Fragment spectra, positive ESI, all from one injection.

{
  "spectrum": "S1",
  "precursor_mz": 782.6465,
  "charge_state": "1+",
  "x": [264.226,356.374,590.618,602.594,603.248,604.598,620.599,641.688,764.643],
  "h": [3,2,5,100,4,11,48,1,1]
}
The ion is C46H88NO8+. This scan alone may not settle the call. Retention 60.4 min.

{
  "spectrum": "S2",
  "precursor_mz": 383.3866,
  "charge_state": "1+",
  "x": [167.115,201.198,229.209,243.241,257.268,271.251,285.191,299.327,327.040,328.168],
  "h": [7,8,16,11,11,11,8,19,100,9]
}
Best ion formula, uncertain: C25H51O2+. Much of the strong signal is not assigned to this ion. Retention 59.4 min.

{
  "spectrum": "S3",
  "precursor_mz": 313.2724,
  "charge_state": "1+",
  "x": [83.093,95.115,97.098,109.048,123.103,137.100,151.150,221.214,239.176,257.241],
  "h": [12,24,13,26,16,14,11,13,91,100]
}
Best ion formula, uncertain: C19H37O3+. This scan alone may not settle the call. Much of the strong signal is not assigned to this ion. Retention 60.8 min.

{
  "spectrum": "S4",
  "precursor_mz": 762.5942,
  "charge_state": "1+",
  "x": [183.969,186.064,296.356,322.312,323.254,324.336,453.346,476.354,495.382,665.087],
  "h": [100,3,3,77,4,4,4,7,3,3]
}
Best ion formula, uncertain: C42H85NO8P+. This scan alone may not settle the call. Retention 60.5 min.

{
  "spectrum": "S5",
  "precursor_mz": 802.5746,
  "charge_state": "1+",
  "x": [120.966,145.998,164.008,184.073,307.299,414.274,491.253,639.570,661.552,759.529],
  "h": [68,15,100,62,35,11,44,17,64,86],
  "ann": ["","C2H6NNaO3P+","C2H8NNaO4P+","","C21H39O+","","C25H41NaO6P+","","","C43H77NaO7P+ loss of C2H5N"]
}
Best ion formula, uncertain: C45H82NNaO7P+. Class: Glycerophospholipids. Retention 59.6 min.

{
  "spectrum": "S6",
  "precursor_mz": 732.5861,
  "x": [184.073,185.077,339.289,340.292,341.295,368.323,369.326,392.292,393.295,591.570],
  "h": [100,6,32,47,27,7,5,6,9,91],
  "ann": ["C5H15NO4P+","","C21H39O3+","","","","","C20H43NO4P+","","C39H75O3+ loss of C2H8NO4P"]
}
Best ion formula, uncertain: C41H83NO7P+. Class: Glycerophospholipids. Retention 60.8 min.

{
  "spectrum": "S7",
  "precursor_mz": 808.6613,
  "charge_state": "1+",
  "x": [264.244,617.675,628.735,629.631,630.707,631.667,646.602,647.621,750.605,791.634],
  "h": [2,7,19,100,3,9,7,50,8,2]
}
The ion is C48H90NO8+. This scan alone may not settle the call. Retention 60.2 min.

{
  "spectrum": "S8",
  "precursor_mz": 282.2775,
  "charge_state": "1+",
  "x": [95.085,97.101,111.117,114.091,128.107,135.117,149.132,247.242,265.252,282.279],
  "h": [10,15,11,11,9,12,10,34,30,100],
  "ann": ["C7H11+ loss of C11H25NO","C7H13+ loss of C11H23NO","C8H15+ loss of C10H21NO","C6H12NO+ loss of C12H24","C7H14NO+ loss of C11H22","C10H15+ loss of C8H21NO","C11H17+ loss of C7H19NO","C18H31+ loss of H2O + NH3","C18H33O+ loss of NH3","C18H36NO+ precursor"]
}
Tentatively the lipid FA 18:1 amide (C18H35NO, [M+H]+). Retention 59.8 min.

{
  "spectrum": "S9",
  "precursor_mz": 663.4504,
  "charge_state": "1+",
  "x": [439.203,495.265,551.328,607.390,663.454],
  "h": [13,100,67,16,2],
  "ann": ["C26H32O4P+","C30H40O4P+ loss of C12H24","C34H48O4P+ loss of C8H16","C38H56O4P+ loss of C4H8","C42H64O4P+ precursor"]
}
[M+H]+ of C42H63O4P, probably Tris(2,4-di-tert-butylphenyl)phosphate, CC(C)(C)c1ccc(OP(=O)(Oc2ccc(C(C)(C)C)cc2C(C)(C)C)Oc2ccc(C(C)(C)C)cc2C(C)(C)C)c(C(C)(C)C)c1. Class: Organic phosphoric acids and derivatives. Retention 60.6 min.
Chance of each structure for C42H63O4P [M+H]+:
  Tris(2,4-di-tert-butylphenyl)phosphate, CC(C)(C)c1ccc(OP(=O)(Oc2ccc(C(C)(C)C)cc2C(C)(C)C)Oc2ccc(C(C)(C)C)cc2C(C)(C)C)c(C(C)(C)C)c1 80%
  tris(3,5-ditert-butylphenyl) phosphate, CC(C)(C)c1cc(OP(=O)(Oc2cc(C(C)(C)C)cc(C(C)(C)C)c2)Oc2cc(C(C)(C)C)cc(C(C)(C)C)c2)cc(C(C)(C)C)c1 4%
  other 16%

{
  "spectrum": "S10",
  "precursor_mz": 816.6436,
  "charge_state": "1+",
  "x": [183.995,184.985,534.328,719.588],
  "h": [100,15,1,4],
  "ann": ["","C3H6O7P+","",""]
}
Best ion formula, uncertain: C46H91NO8P+. Retention 60.7 min.

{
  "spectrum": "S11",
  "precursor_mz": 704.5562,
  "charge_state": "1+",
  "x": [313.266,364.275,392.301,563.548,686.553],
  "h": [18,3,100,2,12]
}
The ion is C39H79NO7P+. This scan alone may not settle the call. Retention 59.5 min.

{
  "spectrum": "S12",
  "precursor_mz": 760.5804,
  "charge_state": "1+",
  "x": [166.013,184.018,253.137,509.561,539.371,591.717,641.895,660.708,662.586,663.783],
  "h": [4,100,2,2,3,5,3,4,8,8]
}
Best ion formula, uncertain: C42H83NO8P+. This scan alone may not settle the call. Much of the strong signal is not assigned to this ion. Retention 60.2 min.

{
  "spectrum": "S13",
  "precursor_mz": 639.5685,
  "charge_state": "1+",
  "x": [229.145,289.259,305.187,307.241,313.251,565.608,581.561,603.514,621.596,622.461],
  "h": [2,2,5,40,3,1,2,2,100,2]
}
Best ion formula, uncertain: C43H75O3+. This scan alone may not settle the call. Much of the strong signal is not assigned to this ion. Retention 59.6 min.

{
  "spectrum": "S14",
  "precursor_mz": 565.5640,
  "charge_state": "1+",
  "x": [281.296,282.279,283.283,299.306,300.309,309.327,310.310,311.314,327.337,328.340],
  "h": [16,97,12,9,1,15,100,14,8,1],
  "ann": ["C18H37N2+","C18H36NO+","","C18H39N2O+","","C20H41N2+","C20H40NO+","","C20H43N2O+",""]
}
Likely N-[2-(hexadecanoylamino)ethyl]octadecanamide, CCCCCCCCCCCCCCCCCC(=O)NCCNC(=O)CCCCCCCCCCCCCCC or a close isomer (C36H72N2O2, [M+H]+). Retention 60.0 min.
Chance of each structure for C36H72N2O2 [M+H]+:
  N-[2-(hexadecanoylamino)ethyl]octadecanamide, CCCCCCCCCCCCCCCCCC(=O)NCCNC(=O)CCCCCCCCCCCCCCC 73%
  other 27%

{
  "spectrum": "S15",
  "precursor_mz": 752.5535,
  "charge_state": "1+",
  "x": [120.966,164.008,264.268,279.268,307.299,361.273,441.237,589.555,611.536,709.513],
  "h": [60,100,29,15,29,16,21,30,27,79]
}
Neutral losses: C2H8NO4P to 611.536. Retention 60.0 min.

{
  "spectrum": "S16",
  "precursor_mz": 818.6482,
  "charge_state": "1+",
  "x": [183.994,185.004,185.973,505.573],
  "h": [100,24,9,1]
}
Tentatively the lipid PC 38:1 (C46H90NO8P, [M+H]+). What was isolated is the M+2 isotope of that ion. Retention 60.4 min.

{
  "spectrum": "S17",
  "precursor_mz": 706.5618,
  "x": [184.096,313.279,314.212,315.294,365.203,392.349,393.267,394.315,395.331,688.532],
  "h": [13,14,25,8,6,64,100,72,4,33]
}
Best ion formula, uncertain: C39H79NO7P+. What was isolated is the M+2 isotope of that ion. Retention 59.6 min.

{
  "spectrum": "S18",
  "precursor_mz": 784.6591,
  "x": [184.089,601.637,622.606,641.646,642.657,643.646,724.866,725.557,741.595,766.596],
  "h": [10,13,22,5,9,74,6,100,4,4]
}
The ion is C46H90NO8+. This scan alone may not settle the call. Retention 59.4 min.

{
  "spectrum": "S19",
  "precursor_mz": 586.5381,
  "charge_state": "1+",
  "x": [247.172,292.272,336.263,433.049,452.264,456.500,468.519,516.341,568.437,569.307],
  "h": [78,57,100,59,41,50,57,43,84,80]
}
The ion is C35H72NO5+. This scan alone may not settle the call. Retention 60.7 min.

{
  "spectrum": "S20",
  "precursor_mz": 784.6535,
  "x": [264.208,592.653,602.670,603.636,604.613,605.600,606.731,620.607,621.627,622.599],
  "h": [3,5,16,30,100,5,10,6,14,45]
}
Best ion formula, uncertain: C46H88NO8+. What was isolated is the M+2 isotope of that ion. Retention 60.4 min.

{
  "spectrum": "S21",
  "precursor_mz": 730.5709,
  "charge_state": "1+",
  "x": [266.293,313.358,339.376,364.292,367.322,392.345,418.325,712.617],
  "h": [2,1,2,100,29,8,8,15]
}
Best ion formula, uncertain: C41H81NO7P+. This scan alone may not settle the call. Retention 59.7 min.

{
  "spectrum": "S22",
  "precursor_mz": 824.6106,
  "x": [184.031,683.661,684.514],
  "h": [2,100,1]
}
Best ion formula, uncertain: C47H87NO8P+. This scan alone may not settle the call. Retention 60.2 min.

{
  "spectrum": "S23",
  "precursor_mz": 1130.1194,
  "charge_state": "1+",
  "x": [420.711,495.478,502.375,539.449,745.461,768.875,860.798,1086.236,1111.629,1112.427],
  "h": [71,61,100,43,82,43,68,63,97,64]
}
The ion is C72H145N4O4+. Another ion of the same compound would help confirm this. Retention 60.1 min.

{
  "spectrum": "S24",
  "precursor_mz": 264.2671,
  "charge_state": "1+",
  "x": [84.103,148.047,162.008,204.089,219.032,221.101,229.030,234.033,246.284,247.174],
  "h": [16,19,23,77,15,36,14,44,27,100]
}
Best ion formula, uncertain: C18H34N+. Another ion of the same compound would help confirm this. Much of the strong signal is not assigned to this ion. Retention 60.4 min.

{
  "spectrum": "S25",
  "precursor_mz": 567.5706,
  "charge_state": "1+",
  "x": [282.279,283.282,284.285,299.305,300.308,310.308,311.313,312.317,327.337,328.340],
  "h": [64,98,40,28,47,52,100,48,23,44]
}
The ion is C36H73N2O2+. What was isolated is the M+2 isotope of that ion. Retention 60.1 min.

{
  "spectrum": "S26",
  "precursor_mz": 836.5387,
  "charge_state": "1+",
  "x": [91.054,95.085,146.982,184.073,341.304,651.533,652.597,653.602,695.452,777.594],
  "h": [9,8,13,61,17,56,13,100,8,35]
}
The ion is C46H79NO10P+. Retention 59.9 min.

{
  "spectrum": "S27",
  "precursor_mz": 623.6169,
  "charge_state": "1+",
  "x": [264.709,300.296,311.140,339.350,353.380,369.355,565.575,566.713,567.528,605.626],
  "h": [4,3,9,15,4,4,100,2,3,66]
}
Likely inorganic or metal-containing ion. This scan alone may not settle the call. Retention 60.0 min.

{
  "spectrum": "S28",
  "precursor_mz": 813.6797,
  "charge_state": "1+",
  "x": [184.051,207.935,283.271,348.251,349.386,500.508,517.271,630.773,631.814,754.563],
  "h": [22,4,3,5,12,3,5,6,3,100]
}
Best ion formula, uncertain: C47H94N2O6P+. This scan alone may not settle the call. Much of the strong signal is not assigned to this ion. Retention 59.9 min.

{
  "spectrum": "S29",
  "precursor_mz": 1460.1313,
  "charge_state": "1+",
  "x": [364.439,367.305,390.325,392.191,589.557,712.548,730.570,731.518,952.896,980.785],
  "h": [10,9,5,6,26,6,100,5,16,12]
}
Best ion formula, uncertain: C82H161N2O14P2+. Another ion of the same compound would help confirm this. Much of the strong signal is not assigned to this ion. Retention 59.9 min.

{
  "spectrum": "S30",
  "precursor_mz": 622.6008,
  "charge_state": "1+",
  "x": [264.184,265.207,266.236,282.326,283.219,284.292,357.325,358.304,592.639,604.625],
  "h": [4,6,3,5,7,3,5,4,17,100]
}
Likely inorganic or metal-containing ion. This scan alone may not settle the call. Retention 60.5 min.

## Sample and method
Sample origin: Mus musculus
Instrument: LTQ Orbitrap Velos
Run details: treatment: mock (PBS); time: 2 days; extract: MPLEx chloroform/methanol, lipid phase; method: LC-MS/MS lipidomics, positive mode, C18 150 mm; material: brain cortex; strain: C57BL/6J
Dataset: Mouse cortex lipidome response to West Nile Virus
